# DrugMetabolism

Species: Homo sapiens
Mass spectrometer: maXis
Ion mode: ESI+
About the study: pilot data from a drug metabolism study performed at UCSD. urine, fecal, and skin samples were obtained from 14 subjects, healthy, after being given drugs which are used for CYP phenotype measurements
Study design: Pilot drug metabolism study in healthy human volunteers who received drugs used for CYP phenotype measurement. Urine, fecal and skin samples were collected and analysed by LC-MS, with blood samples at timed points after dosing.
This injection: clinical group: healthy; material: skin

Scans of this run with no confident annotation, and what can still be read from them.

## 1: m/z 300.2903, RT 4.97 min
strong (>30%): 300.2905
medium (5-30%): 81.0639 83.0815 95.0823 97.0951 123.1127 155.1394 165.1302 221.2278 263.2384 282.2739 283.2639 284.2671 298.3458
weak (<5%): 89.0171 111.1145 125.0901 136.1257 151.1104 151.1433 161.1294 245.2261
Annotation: Main product ions: 283.2639 C18H35O2+, 151.1104 C10H15O+. Composition C18H38NO2+; not identified further.

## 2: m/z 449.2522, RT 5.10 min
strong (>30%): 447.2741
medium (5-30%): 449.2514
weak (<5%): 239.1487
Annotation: Ion formula probably C20H42NaO7S+. This scan alone may not settle the call. Some main peaks are unassigned, so the spectrum may be mixed.

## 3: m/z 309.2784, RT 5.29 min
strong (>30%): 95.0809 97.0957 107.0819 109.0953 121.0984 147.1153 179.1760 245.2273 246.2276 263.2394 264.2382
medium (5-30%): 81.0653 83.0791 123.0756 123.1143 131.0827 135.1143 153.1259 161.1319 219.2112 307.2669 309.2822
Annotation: Composition C20H37O2+; not identified further. Some main peaks are unassigned, so the spectrum may be mixed.

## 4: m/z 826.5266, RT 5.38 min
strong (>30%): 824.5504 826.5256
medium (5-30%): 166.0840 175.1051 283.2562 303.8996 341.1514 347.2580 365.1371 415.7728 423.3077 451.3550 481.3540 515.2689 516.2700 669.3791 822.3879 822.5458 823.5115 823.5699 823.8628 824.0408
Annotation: Ion formula probably C46H78NNaO8P+. Another ion of the same compound would help confirm this.

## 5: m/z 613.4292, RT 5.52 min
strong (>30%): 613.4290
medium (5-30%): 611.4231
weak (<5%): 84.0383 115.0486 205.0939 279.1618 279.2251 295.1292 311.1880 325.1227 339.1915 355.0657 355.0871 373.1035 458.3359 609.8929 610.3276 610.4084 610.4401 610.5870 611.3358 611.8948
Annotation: Fragments with one fitting formula: 115.0486 C4H7N2O2+.

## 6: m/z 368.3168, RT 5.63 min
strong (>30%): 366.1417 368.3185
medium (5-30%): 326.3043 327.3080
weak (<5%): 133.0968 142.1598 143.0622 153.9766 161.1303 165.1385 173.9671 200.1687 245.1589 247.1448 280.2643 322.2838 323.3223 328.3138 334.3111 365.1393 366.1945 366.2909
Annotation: Losses from the precursor: C2H2O to 326.3043. Fragments with one fitting formula: 165.1385 C10H17N2+, 142.1598 C9H20N+.

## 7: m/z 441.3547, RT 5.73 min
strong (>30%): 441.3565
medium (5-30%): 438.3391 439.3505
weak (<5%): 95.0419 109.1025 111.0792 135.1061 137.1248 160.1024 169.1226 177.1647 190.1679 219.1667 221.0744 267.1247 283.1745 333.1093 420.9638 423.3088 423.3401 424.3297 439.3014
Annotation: Losses from the precursor: NH3 to 424.3297, H2O to 423.3401.

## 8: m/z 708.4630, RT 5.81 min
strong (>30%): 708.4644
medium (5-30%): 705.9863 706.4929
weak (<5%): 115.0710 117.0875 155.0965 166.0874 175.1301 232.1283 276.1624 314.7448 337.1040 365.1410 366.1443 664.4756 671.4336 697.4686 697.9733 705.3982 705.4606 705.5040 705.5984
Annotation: Losses from the precursor: CO2 to 664.4756.

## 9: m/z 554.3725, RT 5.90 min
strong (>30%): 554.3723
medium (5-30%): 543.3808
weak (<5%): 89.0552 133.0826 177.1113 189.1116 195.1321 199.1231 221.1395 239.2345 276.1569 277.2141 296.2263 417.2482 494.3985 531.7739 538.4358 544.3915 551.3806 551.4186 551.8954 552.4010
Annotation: Ion formula probably C30H52NO8+. The call may need more than this one scan.

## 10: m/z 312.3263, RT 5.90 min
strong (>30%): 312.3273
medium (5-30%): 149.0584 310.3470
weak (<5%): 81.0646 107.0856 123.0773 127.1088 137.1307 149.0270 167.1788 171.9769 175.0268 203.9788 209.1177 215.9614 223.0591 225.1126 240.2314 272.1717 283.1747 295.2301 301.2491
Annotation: Fragments with one fitting formula: 167.1788 C12H23+, 107.0856 C8H11+.

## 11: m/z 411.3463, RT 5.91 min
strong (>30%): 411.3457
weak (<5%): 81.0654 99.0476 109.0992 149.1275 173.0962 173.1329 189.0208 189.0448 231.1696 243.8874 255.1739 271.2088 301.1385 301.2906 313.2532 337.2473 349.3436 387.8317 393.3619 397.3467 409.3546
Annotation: Ion formula probably C23H48NaO4+. Another ion of the same compound would help confirm this.

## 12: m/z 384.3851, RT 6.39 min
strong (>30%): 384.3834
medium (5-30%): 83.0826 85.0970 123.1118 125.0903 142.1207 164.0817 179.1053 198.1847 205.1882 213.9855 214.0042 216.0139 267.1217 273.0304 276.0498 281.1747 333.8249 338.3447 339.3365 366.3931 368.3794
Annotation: Composition C24H50NO2+; not identified further. This scan alone may not settle the call.

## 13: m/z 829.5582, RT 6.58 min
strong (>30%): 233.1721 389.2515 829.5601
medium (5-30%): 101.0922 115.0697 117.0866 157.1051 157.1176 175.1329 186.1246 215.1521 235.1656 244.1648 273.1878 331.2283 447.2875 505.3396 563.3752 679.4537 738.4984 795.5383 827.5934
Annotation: Losses from the precursor: C3H9NO2 to 738.4984.

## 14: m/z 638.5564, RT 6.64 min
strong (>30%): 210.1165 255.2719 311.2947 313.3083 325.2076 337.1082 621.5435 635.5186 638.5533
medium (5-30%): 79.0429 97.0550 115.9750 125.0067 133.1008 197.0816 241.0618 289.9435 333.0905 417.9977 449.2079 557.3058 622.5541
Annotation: Ion formula probably C35H76NO8+. Another ion of the same compound would help confirm this. Some main peaks are unassigned, so the spectrum may be mixed.

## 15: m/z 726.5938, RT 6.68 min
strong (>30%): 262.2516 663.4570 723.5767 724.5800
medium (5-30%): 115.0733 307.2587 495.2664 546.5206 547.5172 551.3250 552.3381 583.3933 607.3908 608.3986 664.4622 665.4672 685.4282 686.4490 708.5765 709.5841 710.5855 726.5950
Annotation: Ion formula probably C42H80NO8+. This scan alone may not settle the call. Some main peaks are unassigned, so the spectrum may be mixed.

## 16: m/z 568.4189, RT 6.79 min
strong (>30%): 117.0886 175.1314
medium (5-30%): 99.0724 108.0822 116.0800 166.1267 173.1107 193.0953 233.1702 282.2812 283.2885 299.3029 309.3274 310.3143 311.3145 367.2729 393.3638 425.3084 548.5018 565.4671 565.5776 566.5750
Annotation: Fragments with one fitting formula: 116.0800 C4H10N3O+.

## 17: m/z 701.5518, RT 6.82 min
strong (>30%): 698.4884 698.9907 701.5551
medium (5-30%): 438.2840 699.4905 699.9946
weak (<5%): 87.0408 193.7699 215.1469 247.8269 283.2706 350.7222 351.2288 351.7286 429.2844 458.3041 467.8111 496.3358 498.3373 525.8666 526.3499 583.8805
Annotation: Ion formula probably C38H78NaO9+. Another ion of the same compound would help confirm this.

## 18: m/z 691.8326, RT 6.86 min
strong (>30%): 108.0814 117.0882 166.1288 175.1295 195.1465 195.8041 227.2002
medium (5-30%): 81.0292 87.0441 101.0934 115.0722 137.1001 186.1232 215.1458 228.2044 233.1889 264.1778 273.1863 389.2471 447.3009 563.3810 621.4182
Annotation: Fragments with one fitting formula: 108.0814 C7H10N+, 87.0441 C4H7O2+.

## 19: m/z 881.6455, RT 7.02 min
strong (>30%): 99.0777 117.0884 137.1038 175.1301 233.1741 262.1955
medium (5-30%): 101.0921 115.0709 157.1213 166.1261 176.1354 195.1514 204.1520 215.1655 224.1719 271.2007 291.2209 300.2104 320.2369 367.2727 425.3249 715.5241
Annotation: Not annotated.

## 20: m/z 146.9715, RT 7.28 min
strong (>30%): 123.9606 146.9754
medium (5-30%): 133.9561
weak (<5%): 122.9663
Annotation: Likely inorganic or metal-containing ion. (p = 0.80)

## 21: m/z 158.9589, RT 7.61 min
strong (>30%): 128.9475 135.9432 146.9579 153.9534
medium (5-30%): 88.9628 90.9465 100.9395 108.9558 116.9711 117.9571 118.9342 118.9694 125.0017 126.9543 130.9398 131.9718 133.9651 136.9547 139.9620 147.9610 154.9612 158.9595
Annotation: Likely inorganic or metal-containing ion. (p = 0.80)
